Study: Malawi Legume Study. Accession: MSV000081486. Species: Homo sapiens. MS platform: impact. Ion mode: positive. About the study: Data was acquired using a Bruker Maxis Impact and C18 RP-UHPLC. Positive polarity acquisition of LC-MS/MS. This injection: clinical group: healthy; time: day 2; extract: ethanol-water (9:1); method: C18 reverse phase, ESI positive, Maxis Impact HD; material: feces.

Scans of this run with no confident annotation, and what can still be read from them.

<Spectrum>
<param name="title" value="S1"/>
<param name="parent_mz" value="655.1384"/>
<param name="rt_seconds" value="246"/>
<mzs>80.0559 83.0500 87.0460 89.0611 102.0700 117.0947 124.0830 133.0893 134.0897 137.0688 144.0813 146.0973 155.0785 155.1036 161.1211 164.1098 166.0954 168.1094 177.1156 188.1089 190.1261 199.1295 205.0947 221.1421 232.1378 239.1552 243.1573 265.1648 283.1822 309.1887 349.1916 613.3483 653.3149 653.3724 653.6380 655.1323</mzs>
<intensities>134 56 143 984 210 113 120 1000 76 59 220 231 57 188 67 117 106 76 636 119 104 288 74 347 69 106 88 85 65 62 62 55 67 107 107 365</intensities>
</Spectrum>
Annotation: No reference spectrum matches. Formula: undetermined. By mass alone: 146.0973 C10H12N+, 144.0813 C10H10N+, 83.0500 C5H7O+.

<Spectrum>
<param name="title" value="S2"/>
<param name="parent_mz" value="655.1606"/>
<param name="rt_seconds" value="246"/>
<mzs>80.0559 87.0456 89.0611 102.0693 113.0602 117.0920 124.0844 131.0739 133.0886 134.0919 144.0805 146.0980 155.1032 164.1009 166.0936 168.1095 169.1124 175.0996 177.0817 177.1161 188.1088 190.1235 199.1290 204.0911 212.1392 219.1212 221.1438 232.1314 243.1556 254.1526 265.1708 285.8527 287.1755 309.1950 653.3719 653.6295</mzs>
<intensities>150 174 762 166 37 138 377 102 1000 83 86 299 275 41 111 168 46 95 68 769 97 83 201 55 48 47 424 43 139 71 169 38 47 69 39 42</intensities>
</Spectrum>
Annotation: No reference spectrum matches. Formula: undetermined. By mass alone: 144.0805 C10H10N+, 117.0920 C6H13O2+.

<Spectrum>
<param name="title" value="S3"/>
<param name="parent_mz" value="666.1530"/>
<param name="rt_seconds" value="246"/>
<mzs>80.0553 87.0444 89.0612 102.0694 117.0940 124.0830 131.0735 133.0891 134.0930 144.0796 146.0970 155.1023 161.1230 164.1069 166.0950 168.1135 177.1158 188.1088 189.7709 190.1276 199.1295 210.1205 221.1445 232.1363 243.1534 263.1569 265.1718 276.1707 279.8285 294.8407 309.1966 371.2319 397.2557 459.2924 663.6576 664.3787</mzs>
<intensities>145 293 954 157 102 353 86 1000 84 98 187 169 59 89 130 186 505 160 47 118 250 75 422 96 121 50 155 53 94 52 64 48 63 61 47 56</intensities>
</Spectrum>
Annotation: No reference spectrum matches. Formula: undetermined. By mass alone: 146.0970 C10H12N+, 87.0444 C4H7O2+.

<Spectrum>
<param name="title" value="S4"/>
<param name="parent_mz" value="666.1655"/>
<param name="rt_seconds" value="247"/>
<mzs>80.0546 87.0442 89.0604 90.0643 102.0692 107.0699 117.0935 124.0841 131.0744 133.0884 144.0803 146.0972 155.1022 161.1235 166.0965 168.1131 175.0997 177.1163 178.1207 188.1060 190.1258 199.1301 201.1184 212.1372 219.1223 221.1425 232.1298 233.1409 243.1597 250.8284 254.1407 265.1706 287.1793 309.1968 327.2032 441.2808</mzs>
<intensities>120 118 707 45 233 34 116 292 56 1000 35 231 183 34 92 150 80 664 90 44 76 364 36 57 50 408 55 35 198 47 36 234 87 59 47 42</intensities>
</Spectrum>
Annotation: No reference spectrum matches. Formula: undetermined. By mass alone: 146.0972 C10H12N+, 89.0604 C4H9O2+, 87.0442 C4H7O2+. Commonly read as 89.0604 (polyethylene glycol unit), though other structures fit.

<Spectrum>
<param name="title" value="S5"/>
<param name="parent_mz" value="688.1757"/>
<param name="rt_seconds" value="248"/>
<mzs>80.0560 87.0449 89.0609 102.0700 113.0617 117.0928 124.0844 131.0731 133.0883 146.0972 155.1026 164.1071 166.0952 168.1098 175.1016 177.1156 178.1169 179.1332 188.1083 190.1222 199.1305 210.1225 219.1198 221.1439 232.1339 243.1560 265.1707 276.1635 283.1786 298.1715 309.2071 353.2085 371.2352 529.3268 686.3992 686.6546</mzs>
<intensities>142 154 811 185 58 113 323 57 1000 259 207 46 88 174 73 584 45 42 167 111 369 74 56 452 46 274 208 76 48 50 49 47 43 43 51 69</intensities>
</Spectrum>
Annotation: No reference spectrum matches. Formula: undetermined. By mass alone: 146.0972 C10H12N+, 89.0609 C4H9O2+, 87.0449 C4H7O2+. Commonly read as 89.0609 (polyethylene glycol unit), though other structures fit.

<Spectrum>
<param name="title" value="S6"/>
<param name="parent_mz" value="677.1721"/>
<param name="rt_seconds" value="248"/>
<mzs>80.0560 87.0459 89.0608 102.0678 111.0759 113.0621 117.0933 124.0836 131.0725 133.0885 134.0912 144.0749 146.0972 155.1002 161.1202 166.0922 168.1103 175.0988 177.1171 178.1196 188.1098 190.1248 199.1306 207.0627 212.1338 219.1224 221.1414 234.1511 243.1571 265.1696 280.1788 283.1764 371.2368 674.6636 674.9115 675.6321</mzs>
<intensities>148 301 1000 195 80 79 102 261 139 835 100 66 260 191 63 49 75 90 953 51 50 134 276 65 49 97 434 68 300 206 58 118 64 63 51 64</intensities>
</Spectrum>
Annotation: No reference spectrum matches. Formula: undetermined. By mass alone: 146.0972 C10H12N+, 89.0608 C4H9O2+. Commonly read as 89.0608 (polyethylene glycol unit), though other structures fit.

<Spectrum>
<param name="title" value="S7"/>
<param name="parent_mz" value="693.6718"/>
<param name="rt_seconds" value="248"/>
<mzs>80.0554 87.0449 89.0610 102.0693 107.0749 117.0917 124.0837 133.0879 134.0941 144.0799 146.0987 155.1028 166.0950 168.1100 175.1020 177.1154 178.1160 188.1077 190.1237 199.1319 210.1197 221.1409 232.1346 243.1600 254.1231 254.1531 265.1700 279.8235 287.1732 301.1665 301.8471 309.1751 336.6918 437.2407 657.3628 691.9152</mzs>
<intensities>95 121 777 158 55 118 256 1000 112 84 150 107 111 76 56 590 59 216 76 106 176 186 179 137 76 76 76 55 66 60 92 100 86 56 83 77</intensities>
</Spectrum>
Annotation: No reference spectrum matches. Formula: undetermined. By mass alone: 89.0610 C4H9O2+, 87.0449 C4H7O2+. Commonly read as 89.0610 (polyethylene glycol unit), though other structures fit.

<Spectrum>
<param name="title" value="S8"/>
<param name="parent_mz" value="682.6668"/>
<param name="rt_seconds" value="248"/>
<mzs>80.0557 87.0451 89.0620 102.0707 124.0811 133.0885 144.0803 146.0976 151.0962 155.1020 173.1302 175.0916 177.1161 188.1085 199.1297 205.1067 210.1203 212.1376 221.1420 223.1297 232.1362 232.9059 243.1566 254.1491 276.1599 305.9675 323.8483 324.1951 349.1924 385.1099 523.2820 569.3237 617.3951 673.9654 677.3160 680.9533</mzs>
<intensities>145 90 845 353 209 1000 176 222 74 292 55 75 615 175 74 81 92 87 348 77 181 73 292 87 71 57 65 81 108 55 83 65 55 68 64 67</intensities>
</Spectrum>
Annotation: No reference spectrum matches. Formula: undetermined. By mass alone: 146.0976 C10H12N+, 87.0451 C4H7O2+.

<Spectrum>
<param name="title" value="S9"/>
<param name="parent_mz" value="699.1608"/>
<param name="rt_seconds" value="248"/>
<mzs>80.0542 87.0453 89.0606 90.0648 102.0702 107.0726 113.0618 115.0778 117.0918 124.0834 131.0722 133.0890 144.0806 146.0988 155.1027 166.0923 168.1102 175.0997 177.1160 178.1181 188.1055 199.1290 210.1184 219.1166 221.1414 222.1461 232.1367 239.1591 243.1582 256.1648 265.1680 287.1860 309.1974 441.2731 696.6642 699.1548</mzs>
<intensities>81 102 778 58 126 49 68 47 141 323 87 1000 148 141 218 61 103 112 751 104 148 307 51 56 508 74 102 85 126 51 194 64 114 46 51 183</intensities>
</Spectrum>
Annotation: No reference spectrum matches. Formula: undetermined. By mass alone: 144.0806 C10H10N+, 117.0918 C6H13O2+, 89.0606 C4H9O2+, 87.0453 C4H7O2+. Commonly read as 89.0606 (polyethylene glycol unit), though other structures fit.

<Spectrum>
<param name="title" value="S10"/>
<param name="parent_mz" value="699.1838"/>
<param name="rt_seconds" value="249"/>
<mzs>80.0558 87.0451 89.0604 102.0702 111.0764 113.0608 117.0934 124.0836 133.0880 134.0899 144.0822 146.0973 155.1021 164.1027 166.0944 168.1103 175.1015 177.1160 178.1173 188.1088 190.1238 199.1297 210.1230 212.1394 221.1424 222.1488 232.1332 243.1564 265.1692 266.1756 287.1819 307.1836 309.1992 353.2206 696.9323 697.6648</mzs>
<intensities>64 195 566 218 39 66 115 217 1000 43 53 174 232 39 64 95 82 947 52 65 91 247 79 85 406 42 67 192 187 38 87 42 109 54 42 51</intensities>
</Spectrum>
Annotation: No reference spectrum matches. Formula: undetermined. By mass alone: 146.0973 C10H12N+, 113.0608 C6H9O2+, 89.0604 C4H9O2+, 87.0451 C4H7O2+. Commonly read as 89.0604 (polyethylene glycol unit), though other structures fit.

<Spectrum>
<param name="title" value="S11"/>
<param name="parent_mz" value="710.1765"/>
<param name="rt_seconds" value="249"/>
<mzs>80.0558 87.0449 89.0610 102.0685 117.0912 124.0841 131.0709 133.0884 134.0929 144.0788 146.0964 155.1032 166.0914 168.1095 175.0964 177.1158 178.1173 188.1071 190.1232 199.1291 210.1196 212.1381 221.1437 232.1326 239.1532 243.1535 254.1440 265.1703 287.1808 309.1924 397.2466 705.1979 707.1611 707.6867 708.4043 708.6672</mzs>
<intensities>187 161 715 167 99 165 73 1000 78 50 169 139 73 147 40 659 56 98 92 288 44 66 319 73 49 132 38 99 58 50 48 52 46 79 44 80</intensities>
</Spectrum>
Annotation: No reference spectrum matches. Formula: undetermined. By mass alone: 146.0964 C10H12N+, 89.0610 C4H9O2+, 87.0449 C4H7O2+. Commonly read as 89.0610 (polyethylene glycol unit), though other structures fit.

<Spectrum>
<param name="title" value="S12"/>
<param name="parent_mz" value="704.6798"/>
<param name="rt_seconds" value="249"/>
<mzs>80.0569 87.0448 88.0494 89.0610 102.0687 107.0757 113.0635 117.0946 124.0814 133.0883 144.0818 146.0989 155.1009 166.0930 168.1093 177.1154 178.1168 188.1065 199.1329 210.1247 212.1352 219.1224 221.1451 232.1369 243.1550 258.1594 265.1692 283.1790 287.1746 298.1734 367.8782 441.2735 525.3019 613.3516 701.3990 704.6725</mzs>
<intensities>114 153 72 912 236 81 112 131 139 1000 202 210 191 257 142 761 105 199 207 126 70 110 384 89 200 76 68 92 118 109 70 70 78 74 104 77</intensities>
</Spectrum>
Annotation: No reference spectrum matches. Formula: undetermined. By mass alone: 144.0818 C10H10N+, 89.0610 C4H9O2+, 87.0448 C4H7O2+. Commonly read as 89.0610 (polyethylene glycol unit), though other structures fit.

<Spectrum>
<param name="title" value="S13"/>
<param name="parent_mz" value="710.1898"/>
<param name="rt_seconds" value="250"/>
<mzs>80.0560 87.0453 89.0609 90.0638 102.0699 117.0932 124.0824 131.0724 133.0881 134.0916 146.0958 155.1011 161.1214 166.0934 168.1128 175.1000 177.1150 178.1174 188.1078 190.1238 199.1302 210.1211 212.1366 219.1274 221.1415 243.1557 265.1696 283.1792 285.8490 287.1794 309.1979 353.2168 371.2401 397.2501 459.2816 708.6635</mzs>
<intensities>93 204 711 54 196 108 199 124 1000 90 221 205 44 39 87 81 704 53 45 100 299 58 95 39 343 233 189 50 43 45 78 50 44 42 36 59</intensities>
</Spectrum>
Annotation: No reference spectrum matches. Formula: undetermined. By mass alone: 89.0609 C4H9O2+, 87.0453 C4H7O2+. Commonly read as 89.0609 (polyethylene glycol unit), though other structures fit.

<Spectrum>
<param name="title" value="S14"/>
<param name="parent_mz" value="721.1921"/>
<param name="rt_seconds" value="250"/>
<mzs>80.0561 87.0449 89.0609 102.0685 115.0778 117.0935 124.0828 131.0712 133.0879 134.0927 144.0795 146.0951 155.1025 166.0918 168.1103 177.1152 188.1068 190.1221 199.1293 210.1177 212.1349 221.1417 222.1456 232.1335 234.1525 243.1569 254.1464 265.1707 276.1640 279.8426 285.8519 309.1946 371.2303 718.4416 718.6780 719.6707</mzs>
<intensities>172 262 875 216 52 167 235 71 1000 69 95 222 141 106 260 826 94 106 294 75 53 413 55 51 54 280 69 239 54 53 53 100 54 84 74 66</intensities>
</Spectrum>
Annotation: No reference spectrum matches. Formula: undetermined. By mass alone: 89.0609 C4H9O2+, 87.0449 C4H7O2+. Commonly read as 89.0609 (polyethylene glycol unit), though other structures fit.

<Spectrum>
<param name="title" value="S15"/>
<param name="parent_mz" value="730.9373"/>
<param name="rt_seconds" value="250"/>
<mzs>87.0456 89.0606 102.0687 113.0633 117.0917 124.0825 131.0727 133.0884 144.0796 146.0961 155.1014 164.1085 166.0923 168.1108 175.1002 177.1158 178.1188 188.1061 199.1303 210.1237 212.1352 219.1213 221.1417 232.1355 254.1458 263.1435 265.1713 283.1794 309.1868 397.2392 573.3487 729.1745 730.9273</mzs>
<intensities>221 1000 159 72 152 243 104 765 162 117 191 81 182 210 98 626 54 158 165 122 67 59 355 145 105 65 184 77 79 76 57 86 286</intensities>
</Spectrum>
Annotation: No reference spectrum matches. Formula: undetermined. By mass alone: 146.0961 C10H12N+, 117.0917 C6H13O2+, 89.0606 C4H9O2+. Commonly read as 89.0606 (polyethylene glycol unit), though other structures fit.

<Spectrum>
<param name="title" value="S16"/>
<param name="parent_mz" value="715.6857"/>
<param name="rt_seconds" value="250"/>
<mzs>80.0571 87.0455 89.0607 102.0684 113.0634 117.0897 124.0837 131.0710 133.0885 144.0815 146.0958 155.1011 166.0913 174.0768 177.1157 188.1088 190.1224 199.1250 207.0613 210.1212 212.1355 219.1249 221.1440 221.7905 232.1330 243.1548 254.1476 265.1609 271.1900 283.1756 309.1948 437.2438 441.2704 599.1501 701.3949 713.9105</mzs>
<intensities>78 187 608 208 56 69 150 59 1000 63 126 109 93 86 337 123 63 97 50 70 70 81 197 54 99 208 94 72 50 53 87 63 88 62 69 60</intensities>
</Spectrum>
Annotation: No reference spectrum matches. Formula: undetermined. By mass alone: 144.0815 C10H10N+, 131.0710 C6H11O3+, 89.0607 C4H9O2+. Commonly read as 89.0607 (polyethylene glycol unit), though other structures fit.
